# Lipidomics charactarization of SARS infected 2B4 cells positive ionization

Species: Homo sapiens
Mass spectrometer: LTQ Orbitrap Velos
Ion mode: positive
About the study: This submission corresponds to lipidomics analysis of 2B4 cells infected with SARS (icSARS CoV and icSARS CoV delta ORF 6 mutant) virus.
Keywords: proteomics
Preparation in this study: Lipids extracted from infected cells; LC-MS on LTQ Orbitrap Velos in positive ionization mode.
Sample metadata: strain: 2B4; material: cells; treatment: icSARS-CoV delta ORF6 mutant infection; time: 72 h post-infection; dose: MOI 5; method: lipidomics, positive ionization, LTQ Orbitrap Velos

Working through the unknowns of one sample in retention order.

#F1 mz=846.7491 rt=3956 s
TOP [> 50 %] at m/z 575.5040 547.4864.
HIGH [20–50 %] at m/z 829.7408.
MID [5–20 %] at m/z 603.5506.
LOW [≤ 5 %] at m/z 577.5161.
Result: Tentative composition C53H100NO6+.

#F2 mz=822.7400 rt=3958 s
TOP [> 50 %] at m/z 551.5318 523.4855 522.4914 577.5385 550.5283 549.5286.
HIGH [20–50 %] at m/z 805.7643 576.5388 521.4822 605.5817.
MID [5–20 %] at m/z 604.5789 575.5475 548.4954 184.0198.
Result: Tentative composition C51H98NO6+. What was isolated is the M+2 isotope of that ion.

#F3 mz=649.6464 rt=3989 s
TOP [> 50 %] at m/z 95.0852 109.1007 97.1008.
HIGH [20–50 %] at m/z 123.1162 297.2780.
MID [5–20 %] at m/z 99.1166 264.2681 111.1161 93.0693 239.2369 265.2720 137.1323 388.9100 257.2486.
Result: Formula candidates: C43H85O3+, score 0.86. If right, neutral C43H84O3, [M+H]+. If C43H85O3+: fragment formulas: 297.2780 C19H37O2+, 239.2369 C16H31O+, 137.1323 C10H17+, 123.1162 C9H15+, 111.1161 C8H15+, 109.1007 C8H13+, 99.1166 C7H15+, 97.1008 C7H13+, 95.0852 C7H11+, 93.0693 C7H9+. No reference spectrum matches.

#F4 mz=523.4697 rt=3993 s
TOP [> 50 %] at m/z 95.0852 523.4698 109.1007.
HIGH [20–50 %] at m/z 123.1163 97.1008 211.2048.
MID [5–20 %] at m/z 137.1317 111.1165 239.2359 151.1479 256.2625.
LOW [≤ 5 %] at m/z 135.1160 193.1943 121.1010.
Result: Tentative composition C33H63O4+.
Fragment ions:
  m/z 95.0852 C7H11+
  m/z 97.1008 C7H13+
  m/z 109.1007 C8H13+
  m/z 111.1165 C8H15+
  m/z 121.1010 C9H13+
  m/z 123.1163 C9H15+
  m/z 135.1160 C10H15+
  m/z 137.1317 C10H17+
  m/z 151.1479 C11H19+
  m/z 193.1943 C14H25+
  m/z 211.2048 C14H27O+
  m/z 239.2359 C16H31O+
  m/z 523.4698 C33H63O4+ precursor

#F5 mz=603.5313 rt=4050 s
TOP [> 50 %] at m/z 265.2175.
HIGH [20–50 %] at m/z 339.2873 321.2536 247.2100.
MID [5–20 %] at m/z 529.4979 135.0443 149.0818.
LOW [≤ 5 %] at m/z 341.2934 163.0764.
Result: Tentative composition C39H71O4+. A better scan would help confirm this.

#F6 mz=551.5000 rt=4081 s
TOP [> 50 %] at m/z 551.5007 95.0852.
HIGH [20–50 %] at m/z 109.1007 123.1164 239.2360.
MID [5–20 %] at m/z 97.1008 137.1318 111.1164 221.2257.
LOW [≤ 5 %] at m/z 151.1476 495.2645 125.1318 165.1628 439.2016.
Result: Composition C35H67O4+; not identified further. Likely class: Glycerolipids.
Fragment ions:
  m/z 95.0852 C7H11+
  m/z 97.1008 C7H13+
  m/z 109.1007 C8H13+
  m/z 111.1164 C8H15+
  m/z 123.1164 C9H15+
  m/z 125.1318 C9H17+
  m/z 137.1318 C10H17+
  m/z 151.1476 C11H19+
  m/z 165.1628 C12H21+
  m/z 221.2257 C16H29+
  m/z 239.2360 C16H31O+
  m/z 551.5007 C35H67O4+ precursor

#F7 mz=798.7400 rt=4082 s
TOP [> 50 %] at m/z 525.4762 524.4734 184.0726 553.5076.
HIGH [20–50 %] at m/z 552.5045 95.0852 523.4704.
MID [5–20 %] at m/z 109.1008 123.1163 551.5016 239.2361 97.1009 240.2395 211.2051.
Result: By mass alone: 123.1163 C9H15+, 109.1008 C8H13+, 97.1009 C7H13+, 95.0852 C7H11+. No confident formula. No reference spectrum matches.

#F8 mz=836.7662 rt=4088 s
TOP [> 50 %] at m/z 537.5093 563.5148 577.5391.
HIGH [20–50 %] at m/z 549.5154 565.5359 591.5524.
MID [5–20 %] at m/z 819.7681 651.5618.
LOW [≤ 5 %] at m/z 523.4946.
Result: Tentative composition C52H102NO6+. A better scan would help confirm this.

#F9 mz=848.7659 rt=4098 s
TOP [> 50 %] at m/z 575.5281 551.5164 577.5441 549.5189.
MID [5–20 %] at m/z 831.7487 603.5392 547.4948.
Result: Composition C53H102NO6+; not identified further. A better scan would help confirm this.

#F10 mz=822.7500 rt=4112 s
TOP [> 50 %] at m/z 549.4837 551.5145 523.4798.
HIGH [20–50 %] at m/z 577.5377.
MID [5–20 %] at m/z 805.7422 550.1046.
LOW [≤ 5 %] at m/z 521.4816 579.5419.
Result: Composition C51H100NO6+; not identified further. A better scan would help confirm this.

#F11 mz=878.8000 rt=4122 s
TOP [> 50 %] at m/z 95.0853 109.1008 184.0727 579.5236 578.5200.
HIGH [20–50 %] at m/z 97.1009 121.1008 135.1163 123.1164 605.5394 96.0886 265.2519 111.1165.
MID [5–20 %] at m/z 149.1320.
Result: By mass alone: 149.1320 C11H17+, 135.1163 C10H15+, 123.1164 C9H15+, 121.1008 C9H13+, 111.1165 C8H15+, 109.1008 C8H13+, 97.1009 C7H13+, 95.0853 C7H11+. No confident formula. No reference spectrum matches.

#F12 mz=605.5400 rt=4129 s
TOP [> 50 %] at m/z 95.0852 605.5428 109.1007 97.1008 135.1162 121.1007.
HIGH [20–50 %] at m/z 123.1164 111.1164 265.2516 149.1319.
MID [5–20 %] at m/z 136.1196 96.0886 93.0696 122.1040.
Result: By mass alone: 149.1319 C11H17+, 135.1162 C10H15+, 123.1164 C9H15+, 121.1007 C9H13+, 111.1164 C8H15+, 109.1007 C8H13+, 97.1008 C7H13+, 95.0852 C7H11+, 93.0696 C7H9+. No confident formula. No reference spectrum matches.

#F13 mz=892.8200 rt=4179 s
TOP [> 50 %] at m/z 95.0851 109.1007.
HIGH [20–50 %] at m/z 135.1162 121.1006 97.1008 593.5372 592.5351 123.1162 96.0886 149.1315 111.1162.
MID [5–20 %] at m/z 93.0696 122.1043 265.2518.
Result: By mass alone: 149.1315 C11H17+, 135.1162 C10H15+, 123.1162 C9H15+, 121.1006 C9H13+, 111.1162 C8H15+, 109.1007 C8H13+, 97.1008 C7H13+, 95.0851 C7H11+, 93.0696 C7H9+. No confident formula. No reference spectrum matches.

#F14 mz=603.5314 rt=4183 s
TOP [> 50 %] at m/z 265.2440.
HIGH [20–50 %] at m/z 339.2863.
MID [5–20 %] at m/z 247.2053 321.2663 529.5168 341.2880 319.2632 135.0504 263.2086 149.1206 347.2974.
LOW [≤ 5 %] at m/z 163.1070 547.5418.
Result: Tentative composition C39H71O4+.

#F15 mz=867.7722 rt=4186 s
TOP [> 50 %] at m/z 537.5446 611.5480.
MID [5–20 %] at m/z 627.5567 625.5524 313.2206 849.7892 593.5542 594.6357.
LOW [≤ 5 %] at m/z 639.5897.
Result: Tentative composition C57H103O5+. A better scan would help confirm this.

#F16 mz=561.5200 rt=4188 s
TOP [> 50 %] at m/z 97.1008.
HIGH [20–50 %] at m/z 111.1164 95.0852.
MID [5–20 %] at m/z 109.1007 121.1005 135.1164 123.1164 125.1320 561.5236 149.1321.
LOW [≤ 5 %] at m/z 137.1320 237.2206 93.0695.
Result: Formula candidates: C37H69O3+, score 0.62. If C37H69O3+: assigned ions: 237.2206 C16H29O+, 149.1321 C11H17+, 137.1320 C10H17+, 135.1164 C10H15+, 125.1320 C9H17+, 123.1164 C9H15+, 121.1005 C9H13+, 111.1164 C8H15+, 109.1007 C8H13+, 97.1008 C7H13+, 95.0852 C7H11+, 93.0695 C7H9+. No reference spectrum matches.

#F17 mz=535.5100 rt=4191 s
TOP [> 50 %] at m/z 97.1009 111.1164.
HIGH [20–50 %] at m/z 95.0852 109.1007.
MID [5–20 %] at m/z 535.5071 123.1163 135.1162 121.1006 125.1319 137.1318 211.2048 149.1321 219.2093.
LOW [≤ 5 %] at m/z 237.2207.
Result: By mass alone: 149.1321 C11H17+, 137.1318 C10H17+, 135.1162 C10H15+, 125.1319 C9H17+, 123.1163 C9H15+, 121.1006 C9H13+, 111.1164 C8H15+, 109.1007 C8H13+, 97.1009 C7H13+, 95.0852 C7H11+. No confident formula. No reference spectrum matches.

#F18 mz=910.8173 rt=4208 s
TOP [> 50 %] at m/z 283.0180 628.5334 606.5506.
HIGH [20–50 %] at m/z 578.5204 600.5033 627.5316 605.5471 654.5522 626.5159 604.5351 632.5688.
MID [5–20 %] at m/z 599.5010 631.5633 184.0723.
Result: Tentative composition C59H108NO5+. A better scan would help confirm this.

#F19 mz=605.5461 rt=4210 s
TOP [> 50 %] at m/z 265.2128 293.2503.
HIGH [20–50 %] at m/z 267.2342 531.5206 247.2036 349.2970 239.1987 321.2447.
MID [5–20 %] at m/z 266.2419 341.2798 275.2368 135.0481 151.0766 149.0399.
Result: Tentative composition C39H73O4+. A better scan would help confirm this.

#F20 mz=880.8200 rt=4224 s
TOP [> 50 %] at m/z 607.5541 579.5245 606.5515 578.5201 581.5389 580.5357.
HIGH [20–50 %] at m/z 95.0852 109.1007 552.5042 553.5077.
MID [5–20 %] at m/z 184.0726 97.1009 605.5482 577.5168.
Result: Tentative composition C55H108NO6+. What was isolated is the M+2 isotope of that ion.

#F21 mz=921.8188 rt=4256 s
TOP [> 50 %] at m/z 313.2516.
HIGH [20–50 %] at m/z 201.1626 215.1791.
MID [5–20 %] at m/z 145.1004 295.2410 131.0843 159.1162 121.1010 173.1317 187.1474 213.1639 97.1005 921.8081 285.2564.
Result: By mass alone: 173.1317 C13H17+, 159.1162 C12H15+, 145.1004 C11H13+, 121.1010 C9H13+, 97.1005 C7H13+. No confident formula. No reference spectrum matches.

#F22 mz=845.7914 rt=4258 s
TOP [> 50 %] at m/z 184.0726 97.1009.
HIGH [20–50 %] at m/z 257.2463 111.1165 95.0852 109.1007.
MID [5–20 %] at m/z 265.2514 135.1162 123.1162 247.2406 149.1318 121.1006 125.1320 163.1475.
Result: By mass alone: 163.1475 C12H19+, 149.1318 C11H17+, 135.1162 C10H15+, 125.1320 C9H17+, 123.1162 C9H15+, 121.1006 C9H13+, 111.1165 C8H15+, 109.1007 C8H13+, 97.1009 C7H13+, 95.0852 C7H11+. No confident formula. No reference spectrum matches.

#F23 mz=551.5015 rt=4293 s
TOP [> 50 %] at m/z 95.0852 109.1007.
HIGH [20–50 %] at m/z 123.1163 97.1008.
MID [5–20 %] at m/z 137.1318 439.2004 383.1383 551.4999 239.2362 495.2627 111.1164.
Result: Composition C35H67O4+; not identified further. Likely class: Glycerolipids.
Fragment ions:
  m/z 95.0852 C7H11+
  m/z 97.1008 C7H13+
  m/z 109.1007 C8H13+
  m/z 111.1164 C8H15+
  m/z 123.1163 C9H15+
  m/z 137.1318 C10H17+
  m/z 239.2362 C16H31O+
  m/z 551.4999 C35H67O4+ precursor

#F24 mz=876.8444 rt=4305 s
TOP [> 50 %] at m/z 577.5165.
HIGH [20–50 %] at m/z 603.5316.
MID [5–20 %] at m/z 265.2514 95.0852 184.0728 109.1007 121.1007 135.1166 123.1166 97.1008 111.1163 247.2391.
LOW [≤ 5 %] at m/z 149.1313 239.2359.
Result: By mass alone: 135.1166 C10H15+, 123.1166 C9H15+, 121.1007 C9H13+, 111.1163 C8H15+, 109.1007 C8H13+, 97.1008 C7H13+, 95.0852 C7H11+. No confident formula. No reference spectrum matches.

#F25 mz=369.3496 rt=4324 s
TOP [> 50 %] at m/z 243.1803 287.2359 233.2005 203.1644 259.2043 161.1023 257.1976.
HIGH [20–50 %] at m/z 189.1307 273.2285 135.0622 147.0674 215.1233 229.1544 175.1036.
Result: Composition C27H45+; not identified further. A better scan would help confirm this. Some main peaks are unassigned, so the spectrum may be mixed.

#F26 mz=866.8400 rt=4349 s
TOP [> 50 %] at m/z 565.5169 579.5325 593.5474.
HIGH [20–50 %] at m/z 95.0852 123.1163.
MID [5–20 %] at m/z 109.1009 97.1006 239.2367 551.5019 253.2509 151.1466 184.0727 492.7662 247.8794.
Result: Tentative composition C55H110NO5+.

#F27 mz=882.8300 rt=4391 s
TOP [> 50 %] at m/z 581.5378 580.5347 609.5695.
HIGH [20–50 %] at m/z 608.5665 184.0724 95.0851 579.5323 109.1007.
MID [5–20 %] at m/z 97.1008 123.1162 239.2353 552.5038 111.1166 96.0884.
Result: By mass alone: 123.1162 C9H15+, 111.1166 C8H15+, 109.1007 C8H13+, 97.1008 C7H13+, 95.0851 C7H11+. No confident formula. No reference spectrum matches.

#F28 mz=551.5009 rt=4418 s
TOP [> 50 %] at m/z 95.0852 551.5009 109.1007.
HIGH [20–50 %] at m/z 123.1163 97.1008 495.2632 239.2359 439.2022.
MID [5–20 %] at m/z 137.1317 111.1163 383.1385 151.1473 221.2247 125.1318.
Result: Composition C35H67O4+; not identified further. Likely class: Glycerolipids.
Fragment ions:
  m/z 95.0852 C7H11+
  m/z 97.1008 C7H13+
  m/z 109.1007 C8H13+
  m/z 111.1163 C8H15+
  m/z 123.1163 C9H15+
  m/z 125.1318 C9H17+
  m/z 137.1317 C10H17+
  m/z 151.1473 C11H19+
  m/z 221.2247 C16H29+
  m/z 239.2359 C16H31O+
  m/z 551.5009 C35H67O4+ precursor

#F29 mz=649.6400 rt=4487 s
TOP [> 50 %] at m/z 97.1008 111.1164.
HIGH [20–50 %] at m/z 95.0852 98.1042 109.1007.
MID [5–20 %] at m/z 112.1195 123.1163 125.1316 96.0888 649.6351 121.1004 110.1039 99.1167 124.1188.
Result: By mass alone: 125.1316 C9H17+, 123.1163 C9H15+, 121.1004 C9H13+, 111.1164 C8H15+, 109.1007 C8H13+, 99.1167 C7H15+, 97.1008 C7H13+, 95.0852 C7H11+. No confident formula. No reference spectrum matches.
